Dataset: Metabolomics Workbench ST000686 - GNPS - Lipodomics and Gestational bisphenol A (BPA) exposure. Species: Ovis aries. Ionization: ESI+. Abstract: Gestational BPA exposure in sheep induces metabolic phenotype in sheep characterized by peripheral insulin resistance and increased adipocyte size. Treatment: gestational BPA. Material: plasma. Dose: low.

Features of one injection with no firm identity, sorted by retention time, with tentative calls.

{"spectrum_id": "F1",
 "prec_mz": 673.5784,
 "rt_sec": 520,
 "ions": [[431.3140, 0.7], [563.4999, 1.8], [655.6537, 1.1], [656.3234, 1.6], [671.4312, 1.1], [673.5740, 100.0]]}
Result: Composition C41H78NaO5+; not identified further. This ion alone may not settle the call.

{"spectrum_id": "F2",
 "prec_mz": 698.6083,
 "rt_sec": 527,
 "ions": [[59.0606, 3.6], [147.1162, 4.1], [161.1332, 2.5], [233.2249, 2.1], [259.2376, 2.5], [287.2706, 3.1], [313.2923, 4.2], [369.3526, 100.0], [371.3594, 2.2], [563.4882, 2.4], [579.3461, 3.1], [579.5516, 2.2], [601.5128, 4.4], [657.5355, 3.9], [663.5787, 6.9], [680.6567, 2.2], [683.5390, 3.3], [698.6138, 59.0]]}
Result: Ion C45H80NO4+, likely [M+NH4]+ of C45H76O4; structure open. Class: Steroids and steroid derivatives. Estimated probability 0.89.

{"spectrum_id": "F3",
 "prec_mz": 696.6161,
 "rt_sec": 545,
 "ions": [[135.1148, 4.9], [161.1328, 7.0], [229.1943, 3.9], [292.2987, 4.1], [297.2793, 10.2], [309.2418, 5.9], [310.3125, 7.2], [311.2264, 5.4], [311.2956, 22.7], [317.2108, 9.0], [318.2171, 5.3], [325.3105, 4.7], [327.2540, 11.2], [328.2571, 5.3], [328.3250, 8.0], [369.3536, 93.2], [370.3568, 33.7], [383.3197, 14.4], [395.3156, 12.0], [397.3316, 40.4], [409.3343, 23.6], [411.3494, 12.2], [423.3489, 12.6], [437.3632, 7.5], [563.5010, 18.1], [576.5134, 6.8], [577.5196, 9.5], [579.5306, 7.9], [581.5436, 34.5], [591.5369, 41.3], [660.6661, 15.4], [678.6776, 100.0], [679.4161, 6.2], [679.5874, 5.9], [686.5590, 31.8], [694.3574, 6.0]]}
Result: Best ion formula, uncertain: C42H82NO6+. Estimated probability 0.52.
